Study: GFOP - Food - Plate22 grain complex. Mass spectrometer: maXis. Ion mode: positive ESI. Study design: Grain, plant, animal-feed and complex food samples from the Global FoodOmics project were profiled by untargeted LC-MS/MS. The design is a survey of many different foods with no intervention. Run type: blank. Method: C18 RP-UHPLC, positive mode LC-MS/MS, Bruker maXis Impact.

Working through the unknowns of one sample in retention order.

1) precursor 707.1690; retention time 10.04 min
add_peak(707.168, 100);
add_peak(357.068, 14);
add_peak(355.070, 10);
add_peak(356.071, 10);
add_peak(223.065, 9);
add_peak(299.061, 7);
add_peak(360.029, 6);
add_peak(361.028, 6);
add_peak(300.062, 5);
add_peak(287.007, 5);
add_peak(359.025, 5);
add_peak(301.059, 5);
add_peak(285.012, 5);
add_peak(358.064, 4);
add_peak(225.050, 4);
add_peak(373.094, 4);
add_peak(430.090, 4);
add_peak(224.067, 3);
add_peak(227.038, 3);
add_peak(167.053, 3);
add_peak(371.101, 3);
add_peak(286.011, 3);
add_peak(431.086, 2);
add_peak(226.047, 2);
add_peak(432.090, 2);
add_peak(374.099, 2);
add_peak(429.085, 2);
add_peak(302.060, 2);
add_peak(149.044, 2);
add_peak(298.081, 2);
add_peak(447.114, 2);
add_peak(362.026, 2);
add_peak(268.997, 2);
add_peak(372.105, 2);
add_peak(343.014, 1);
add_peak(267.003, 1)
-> Reads as siloxane background ion. This scan alone may not settle the call. Estimated probability 0.93.

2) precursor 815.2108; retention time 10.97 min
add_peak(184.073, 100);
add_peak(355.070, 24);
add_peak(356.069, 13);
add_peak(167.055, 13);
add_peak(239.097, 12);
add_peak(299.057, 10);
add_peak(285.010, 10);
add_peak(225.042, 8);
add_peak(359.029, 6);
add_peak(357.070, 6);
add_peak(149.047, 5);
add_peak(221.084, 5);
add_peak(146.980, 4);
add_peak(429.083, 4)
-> Reads as siloxane background ion. Estimated probability 0.95.

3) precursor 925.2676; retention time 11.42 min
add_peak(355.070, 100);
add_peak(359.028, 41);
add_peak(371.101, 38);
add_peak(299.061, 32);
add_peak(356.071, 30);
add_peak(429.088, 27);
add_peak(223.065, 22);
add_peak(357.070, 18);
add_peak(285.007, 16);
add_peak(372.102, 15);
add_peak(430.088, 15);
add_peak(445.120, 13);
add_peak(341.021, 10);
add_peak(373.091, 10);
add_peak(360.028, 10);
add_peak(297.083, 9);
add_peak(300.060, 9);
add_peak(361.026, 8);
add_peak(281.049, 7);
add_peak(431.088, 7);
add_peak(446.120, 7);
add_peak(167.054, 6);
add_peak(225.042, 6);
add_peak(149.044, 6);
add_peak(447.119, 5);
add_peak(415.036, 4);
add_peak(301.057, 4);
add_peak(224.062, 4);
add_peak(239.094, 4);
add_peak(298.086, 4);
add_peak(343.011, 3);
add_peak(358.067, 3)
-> Reads as siloxane background ion. Estimated probability 0.95.

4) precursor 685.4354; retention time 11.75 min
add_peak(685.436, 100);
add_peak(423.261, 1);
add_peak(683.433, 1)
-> Ion formula probably C37H67O7P2+. This scan alone may not settle the call.

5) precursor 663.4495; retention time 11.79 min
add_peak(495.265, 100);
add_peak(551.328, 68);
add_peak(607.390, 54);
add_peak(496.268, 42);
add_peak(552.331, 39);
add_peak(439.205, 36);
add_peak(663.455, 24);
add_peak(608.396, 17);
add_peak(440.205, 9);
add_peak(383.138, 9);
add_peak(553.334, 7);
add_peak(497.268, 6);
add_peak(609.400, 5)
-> [M+H]+ of C42H63O4P, probably Tris(2,4-di-tert-butylphenyl)phosphate, CC(C)(C)c1ccc(OP(=O)(Oc2ccc(C(C)(C)C)cc2C(C)(C)C)Oc2ccc(C(C)(C)C)cc2C(C)(C)C)c(C(C)(C)C)c1. Likely class: Organic phosphoric acids and derivatives. Estimated probability 0.84.
Candidates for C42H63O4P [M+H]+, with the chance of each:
Tris(2,4-di-tert-butylphenyl)phosphate, CC(C)(C)c1ccc(OP(=O)(Oc2ccc(C(C)(C)C)cc2C(C)(C)C)Oc2ccc(C(C)(C)C)cc2C(C)(C)C)c(C(C)(C)C)c1: 0.84
something else: 0.16
Fragment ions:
439.205 = C26H32O4P+
495.265 = C30H40O4P+
551.328 = C34H48O4P+
607.390 = C38H56O4P+
663.455 = C42H64O4P+ (precursor)

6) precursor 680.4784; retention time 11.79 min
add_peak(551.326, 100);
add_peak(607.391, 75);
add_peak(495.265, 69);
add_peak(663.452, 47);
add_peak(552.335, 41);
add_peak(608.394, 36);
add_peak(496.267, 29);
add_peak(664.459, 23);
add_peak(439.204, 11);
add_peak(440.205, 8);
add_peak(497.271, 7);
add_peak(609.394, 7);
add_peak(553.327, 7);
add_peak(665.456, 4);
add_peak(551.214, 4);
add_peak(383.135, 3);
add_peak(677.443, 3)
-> [M+NH4]+ of C42H63O4P, probably Tris(2,4-di-tert-butylphenyl)phosphate, CC(C)(C)c1ccc(OP(=O)(Oc2ccc(C(C)(C)C)cc2C(C)(C)C)Oc2ccc(C(C)(C)C)cc2C(C)(C)C)c(C(C)(C)C)c1. Likely class: Organic phosphoric acids and derivatives. Estimated probability 0.80.
Candidates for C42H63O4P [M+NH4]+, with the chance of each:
Tris(2,4-di-tert-butylphenyl)phosphate, CC(C)(C)c1ccc(OP(=O)(Oc2ccc(C(C)(C)C)cc2C(C)(C)C)Oc2ccc(C(C)(C)C)cc2C(C)(C)C)c(C(C)(C)C)c1: 0.80
something else: 0.20
Fragment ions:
439.204 = C26H32O4P+
495.265 = C30H40O4P+
551.326 = C34H48O4P+
552.335 = C34H49O4P+•
607.391 = C38H56O4P+
663.452 = C42H64O4P+
664.459 = C42H65O4P+•

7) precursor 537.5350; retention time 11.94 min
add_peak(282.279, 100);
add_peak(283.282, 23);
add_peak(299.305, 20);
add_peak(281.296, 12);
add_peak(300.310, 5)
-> [M+H]+ of C34H68N2O2; a weak lead is N-[2-(hexadecanoylamino)ethyl]hexadecanamide, CCCCCCCCCCCCCCCC(=O)NCCNC(=O)CCCCCCCCCCCCCCC or something close to it. Likely class: Fatty Acyls. Estimated probability 0.68.
Candidates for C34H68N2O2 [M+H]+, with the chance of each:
N-[2-(hexadecanoylamino)ethyl]hexadecanamide, CCCCCCCCCCCCCCCC(=O)NCCNC(=O)CCCCCCCCCCCCCCC: 0.68
something else: 0.32
Fragment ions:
281.296 = C18H37N2+
282.279 = C18H36NO+
299.305 = C18H39N2O+

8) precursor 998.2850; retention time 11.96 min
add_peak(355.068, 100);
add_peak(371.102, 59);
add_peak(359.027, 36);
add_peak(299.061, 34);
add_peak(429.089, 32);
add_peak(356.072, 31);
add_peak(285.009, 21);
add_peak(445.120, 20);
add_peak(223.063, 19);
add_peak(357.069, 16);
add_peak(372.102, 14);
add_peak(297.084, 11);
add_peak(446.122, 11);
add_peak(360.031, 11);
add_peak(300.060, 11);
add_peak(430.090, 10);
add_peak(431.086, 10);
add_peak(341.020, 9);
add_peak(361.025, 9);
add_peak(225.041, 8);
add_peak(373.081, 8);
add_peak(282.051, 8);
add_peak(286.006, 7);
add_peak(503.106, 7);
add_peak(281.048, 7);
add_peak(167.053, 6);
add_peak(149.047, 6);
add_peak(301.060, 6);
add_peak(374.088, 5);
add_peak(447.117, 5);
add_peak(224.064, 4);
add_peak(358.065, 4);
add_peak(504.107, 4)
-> Reads as siloxane background ion. Estimated probability 0.95.

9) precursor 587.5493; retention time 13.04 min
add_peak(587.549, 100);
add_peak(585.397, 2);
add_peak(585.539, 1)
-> The ion is C36H72N2NaO2+. Another ion of the same compound would help confirm this.

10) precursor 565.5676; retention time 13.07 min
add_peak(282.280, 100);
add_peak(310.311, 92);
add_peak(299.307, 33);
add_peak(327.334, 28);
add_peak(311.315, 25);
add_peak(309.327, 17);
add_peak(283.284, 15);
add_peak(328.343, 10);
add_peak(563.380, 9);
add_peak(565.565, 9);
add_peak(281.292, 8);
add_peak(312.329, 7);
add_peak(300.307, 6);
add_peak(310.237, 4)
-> Ion formula probably C36H73N2O2+. The call may need more than this one scan. Estimated probability 0.83.
Candidates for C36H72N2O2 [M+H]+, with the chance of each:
N-[2-(hexadecanoylamino)ethyl]octadecanamide, CCCCCCCCCCCCCCCCCC(=O)NCCNC(=O)CCCCCCCCCCCCCCC: 0.11
CCCCCCCCCCCCCCCC(=O)NCCN(CC)C(=O)CCCCCCCCCCCCCCC (in silico): 0.05
something else: 0.84
Fragment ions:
282.280 = C18H36NO+
299.307 = C18H39N2O+
309.327 = C20H41N2+
310.311 = C20H40NO+
565.565 = C36H73N2O2+ (precursor)

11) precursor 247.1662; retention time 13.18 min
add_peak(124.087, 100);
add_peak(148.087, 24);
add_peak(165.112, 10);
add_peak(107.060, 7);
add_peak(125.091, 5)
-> Ion formula probably C12H19N6+. Estimated probability 0.74.
Fragment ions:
107.060 = C6H7N2+
124.087 = C6H10N3+
148.087 = C8H10N3+

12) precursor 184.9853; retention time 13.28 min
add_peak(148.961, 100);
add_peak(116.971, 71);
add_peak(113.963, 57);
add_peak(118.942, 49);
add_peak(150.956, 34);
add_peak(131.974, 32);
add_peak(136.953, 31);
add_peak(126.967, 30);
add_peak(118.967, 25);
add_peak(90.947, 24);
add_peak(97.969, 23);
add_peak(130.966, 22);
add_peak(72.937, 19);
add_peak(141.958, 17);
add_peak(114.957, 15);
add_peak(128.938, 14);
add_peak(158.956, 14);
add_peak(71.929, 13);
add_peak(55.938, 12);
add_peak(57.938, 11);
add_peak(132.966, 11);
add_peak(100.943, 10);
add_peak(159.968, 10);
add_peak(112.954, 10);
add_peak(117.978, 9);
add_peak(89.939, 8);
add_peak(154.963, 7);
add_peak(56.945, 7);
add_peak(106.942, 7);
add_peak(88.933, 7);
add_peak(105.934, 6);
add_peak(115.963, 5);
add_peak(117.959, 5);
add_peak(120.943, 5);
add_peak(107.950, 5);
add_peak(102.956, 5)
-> Reads as inorganic or metal-containing ion. Estimated probability 0.80.

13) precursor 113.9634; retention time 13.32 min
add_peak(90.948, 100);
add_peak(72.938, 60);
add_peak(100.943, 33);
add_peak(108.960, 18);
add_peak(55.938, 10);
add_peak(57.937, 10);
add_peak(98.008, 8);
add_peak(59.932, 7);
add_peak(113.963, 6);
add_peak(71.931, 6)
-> Reads as inorganic or metal-containing ion. Estimated probability 0.80.

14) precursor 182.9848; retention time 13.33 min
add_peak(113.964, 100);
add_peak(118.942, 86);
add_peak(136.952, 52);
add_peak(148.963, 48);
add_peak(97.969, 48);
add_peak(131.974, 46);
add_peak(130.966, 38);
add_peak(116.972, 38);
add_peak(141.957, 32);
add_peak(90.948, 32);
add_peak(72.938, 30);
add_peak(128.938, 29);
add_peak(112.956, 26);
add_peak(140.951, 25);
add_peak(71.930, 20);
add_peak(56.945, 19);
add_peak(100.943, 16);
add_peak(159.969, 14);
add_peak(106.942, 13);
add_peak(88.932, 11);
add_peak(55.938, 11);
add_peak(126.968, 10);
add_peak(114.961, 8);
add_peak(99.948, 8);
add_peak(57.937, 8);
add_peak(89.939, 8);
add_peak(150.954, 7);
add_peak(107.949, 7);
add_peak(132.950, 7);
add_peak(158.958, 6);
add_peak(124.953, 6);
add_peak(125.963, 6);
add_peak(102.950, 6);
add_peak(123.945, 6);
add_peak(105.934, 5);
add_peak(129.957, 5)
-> Reads as inorganic or metal-containing ion. Estimated probability 0.80.
